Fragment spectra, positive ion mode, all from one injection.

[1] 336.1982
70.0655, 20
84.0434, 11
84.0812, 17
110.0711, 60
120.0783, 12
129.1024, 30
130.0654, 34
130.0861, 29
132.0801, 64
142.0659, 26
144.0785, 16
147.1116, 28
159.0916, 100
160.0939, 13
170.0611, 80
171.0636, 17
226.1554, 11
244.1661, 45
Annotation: Small ions: 147.1116 C6H15N2O2+, 132.0801 C9H10N+, 130.0654 C9H8N+, 84.0812 C5H10N+, 70.0655 C4H8N+. Often a marker: 130.0654 (indole methylene), 84.0812 (lysine or pipecolate immonium), 70.0655 (proline immonium); isomers are possible. No confident formula. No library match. RT 2.6 min.

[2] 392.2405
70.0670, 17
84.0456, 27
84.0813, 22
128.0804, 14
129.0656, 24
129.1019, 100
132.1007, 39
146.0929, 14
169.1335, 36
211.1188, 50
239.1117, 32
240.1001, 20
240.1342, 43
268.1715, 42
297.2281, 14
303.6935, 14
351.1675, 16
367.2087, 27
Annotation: Small ions: 84.0813 C5H10N+. Often a marker: 84.0813 (lysine or pipecolate immonium); isomers are possible. No confident formula. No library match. RT 2.6 min.

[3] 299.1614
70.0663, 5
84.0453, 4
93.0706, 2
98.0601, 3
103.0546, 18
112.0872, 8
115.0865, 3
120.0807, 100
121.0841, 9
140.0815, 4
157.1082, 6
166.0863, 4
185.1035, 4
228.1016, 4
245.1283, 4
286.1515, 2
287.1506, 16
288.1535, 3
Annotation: Small ions: 103.0546 C8H7+. No confident formula. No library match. RT 2.7 min.

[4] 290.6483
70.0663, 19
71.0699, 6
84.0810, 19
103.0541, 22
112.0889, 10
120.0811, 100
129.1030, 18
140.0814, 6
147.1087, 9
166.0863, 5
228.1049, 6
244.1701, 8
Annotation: Small ions: 84.0810 C5H10N+. Often a marker: 84.0810 (lysine or pipecolate immonium); isomers are possible. No confident formula. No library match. RT 2.7 min.

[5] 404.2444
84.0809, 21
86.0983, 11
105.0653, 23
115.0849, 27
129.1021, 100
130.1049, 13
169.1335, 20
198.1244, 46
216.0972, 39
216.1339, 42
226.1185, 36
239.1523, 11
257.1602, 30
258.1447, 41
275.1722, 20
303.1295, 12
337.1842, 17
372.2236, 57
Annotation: Small ions: 115.0849 C5H11N2O+, 84.0809 C5H10N+. Often a marker: 84.0809 (lysine or pipecolate immonium); isomers are possible. No confident formula. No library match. RT 2.7 min.

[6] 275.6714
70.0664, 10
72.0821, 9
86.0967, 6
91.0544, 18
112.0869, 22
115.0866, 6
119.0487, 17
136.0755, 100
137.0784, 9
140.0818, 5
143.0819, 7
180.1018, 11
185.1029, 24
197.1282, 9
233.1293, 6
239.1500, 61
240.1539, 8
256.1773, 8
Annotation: No confident formula. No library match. RT 2.7 min.

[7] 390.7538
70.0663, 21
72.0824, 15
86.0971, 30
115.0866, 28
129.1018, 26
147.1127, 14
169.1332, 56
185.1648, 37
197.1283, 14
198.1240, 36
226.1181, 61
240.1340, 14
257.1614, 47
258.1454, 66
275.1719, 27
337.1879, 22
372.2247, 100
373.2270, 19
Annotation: Small ions: 115.0866 C5H11N2O+, 86.0971 C5H12N+. Often a marker: 86.0971 (leucine or isoleucine immonium); isomers are possible. No confident formula. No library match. RT 2.7 min.

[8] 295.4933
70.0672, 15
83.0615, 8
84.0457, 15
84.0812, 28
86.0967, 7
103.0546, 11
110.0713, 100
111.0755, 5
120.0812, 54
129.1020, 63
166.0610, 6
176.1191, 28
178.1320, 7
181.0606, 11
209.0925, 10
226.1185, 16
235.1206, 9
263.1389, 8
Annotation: Small ions: 86.0967 C5H12N+, 84.0812 C5H10N+. Often a marker: 84.0812 (lysine or pipecolate immonium); isomers are possible. No confident formula. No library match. RT 2.7 min.

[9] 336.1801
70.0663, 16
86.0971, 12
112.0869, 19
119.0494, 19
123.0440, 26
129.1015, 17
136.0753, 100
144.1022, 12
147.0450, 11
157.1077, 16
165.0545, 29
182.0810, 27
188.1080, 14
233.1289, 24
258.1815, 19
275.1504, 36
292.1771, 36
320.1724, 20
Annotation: Best ion formula, uncertain: C18H26NO5+. This scan alone may not settle the call. RT 2.8 min.
Peaks:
86.0971: C5H12N+
119.0494: C8H7O+
123.0440: C7H7O2+
136.0753: C8H10NO+
144.1022: C7H14NO2+
165.0545: C9H9O3+
182.0810: C9H12NO3+
275.1504: C16H21NO3+•

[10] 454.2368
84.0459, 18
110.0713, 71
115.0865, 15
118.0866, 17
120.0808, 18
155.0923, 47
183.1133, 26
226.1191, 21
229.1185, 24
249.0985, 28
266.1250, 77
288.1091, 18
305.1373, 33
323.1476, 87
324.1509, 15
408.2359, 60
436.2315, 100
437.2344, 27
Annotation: Small ions: 118.0866 C5H12NO2+, 115.0865 C5H11N2O+. No confident formula. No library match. RT 2.8 min.

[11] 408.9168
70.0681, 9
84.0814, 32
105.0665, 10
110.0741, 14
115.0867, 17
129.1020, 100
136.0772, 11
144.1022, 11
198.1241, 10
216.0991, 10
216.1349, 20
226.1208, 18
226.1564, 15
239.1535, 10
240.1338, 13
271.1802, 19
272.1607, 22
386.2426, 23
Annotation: Small ions: 144.1022 C7H14NO2+, 115.0867 C5H11N2O+, 84.0814 C5H10N+. Often a marker: 84.0814 (lysine or pipecolate immonium); isomers are possible. No confident formula. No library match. RT 2.8 min.

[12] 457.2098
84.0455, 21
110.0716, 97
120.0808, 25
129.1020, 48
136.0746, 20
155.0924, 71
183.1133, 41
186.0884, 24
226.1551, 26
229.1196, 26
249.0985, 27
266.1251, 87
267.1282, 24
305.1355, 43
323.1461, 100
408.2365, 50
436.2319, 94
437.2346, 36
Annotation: No confident formula. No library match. RT 2.8 min.

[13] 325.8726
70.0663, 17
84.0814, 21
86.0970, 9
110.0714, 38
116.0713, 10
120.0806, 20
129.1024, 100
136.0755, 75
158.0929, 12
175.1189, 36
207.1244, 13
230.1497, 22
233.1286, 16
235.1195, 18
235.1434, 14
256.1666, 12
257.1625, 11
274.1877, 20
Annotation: Small ions: 116.0713 C5H10NO2+, 86.0970 C5H12N+, 84.0814 C5H10N+. Often a marker: 84.0814 (lysine or pipecolate immonium); isomers are possible. No confident formula. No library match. RT 2.9 min.

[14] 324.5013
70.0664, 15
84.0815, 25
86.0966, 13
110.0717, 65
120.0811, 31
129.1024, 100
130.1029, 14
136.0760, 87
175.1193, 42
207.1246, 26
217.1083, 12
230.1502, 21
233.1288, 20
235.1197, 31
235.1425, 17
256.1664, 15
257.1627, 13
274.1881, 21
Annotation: Small ions: 86.0966 C5H12N+, 84.0815 C5H10N+. Often a marker: 84.0815 (lysine or pipecolate immonium); isomers are possible. No confident formula. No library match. RT 2.9 min.

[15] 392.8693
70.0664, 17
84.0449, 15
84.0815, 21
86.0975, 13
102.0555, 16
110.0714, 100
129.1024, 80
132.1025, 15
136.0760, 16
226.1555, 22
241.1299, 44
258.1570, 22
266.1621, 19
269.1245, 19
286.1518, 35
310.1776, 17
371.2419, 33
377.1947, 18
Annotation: Small ions: 136.0760 C8H10NO+, 132.1025 C6H14NO2+, 102.0555 C4H8NO2+, 84.0815 C5H10N+, 84.0449 C4H6NO+. Often a marker: 136.0760 (tyrosine immonium), 84.0815 (lysine or pipecolate immonium), 84.0449 (glutamate or glutamine fragment); isomers are possible. No confident formula. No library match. RT 2.9 min.

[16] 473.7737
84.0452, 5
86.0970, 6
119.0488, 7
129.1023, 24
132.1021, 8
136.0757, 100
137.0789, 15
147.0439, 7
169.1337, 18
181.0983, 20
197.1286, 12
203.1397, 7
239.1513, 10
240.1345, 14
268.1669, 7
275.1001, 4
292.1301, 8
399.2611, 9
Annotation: Small ions: 169.1337 C9H17N2O+, 132.1021 C6H14NO2+, 86.0970 C5H12N+, 84.0452 C4H6NO+. No confident formula. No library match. RT 2.9 min.

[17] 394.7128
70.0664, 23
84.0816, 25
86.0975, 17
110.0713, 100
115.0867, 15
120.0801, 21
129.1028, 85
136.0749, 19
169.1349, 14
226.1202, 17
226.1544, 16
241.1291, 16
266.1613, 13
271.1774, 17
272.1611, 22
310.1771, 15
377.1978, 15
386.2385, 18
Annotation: Small ions: 115.0867 C5H11N2O+, 84.0816 C5H10N+. Often a marker: 84.0816 (lysine or pipecolate immonium); isomers are possible. No confident formula. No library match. RT 2.9 min.

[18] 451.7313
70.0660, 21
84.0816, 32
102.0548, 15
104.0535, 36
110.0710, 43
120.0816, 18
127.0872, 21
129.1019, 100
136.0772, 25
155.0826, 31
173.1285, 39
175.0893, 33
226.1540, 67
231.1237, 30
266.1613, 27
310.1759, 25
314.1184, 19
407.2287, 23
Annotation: Small ions: 127.0872 C6H11N2O+, 102.0548 C4H8NO2+, 84.0816 C5H10N+, 70.0660 C4H8N+. Often a marker: 84.0816 (lysine or pipecolate immonium), 70.0660 (proline immonium); isomers are possible. No confident formula. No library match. RT 2.9 min.

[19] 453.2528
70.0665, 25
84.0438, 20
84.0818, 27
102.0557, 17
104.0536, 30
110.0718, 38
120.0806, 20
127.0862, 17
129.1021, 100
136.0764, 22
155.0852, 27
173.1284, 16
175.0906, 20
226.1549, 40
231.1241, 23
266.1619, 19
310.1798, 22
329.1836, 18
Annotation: Small ions: 155.0852 C12H11+, 136.0764 C8H10NO+, 102.0557 C4H8NO2+, 84.0438 C4H6NO+. Often a marker: 136.0764 (tyrosine immonium), 84.0438 (glutamate or glutamine fragment); isomers are possible. No confident formula. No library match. RT 2.9 min.

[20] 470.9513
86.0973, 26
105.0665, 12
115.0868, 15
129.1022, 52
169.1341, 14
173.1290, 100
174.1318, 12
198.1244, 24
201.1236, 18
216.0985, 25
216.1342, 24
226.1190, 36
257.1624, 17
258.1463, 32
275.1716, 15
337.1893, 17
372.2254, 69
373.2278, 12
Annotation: Small ions: 169.1341 C9H17N2O+, 115.0868 C5H11N2O+, 86.0973 C5H12N+. Often a marker: 86.0973 (leucine or isoleucine immonium); isomers are possible. No confident formula. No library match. RT 2.9 min.

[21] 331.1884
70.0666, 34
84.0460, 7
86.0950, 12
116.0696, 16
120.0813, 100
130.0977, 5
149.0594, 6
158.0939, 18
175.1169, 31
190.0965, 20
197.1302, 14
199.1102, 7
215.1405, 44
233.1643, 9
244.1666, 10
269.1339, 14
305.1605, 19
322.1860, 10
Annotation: Small ions: 116.0696 C5H10NO2+, 86.0950 C5H12N+. No confident formula. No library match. RT 2.9 min.

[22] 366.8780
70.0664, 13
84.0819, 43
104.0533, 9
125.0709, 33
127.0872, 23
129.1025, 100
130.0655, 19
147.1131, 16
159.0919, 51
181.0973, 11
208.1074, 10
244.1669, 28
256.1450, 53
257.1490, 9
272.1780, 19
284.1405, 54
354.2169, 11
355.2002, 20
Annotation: Small ions: 130.0655 C9H8N+, 127.0872 C6H11N2O+. Often a marker: 130.0655 (indole methylene); isomers are possible. No confident formula. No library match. RT 3.0 min.

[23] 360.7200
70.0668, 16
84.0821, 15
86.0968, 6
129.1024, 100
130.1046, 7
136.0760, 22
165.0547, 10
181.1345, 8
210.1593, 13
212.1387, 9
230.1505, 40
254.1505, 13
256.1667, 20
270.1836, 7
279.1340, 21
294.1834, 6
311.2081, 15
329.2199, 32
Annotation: Small ions: 136.0760 C8H10NO+, 86.0968 C5H12N+. Often a marker: 136.0760 (tyrosine immonium); isomers are possible. No confident formula. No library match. RT 3.0 min.

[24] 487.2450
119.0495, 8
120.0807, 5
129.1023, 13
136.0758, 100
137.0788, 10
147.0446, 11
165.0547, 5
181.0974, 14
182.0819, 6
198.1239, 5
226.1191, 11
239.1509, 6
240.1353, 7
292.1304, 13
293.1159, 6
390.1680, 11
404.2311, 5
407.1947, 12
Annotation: Small ions: 136.0758 C8H10NO+. Often a marker: 136.0758 (tyrosine immonium); isomers are possible. Candidate ion formulas, none certain: C26H35N2O7+, score 0.09. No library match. RT 3.0 min.

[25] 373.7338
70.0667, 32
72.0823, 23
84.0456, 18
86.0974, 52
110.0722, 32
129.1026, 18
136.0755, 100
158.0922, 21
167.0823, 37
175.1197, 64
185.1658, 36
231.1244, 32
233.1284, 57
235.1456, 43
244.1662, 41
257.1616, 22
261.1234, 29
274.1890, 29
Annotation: No confident formula. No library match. RT 3.0 min.

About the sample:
Organism: Mus musculus
Acquired on: impact
Method: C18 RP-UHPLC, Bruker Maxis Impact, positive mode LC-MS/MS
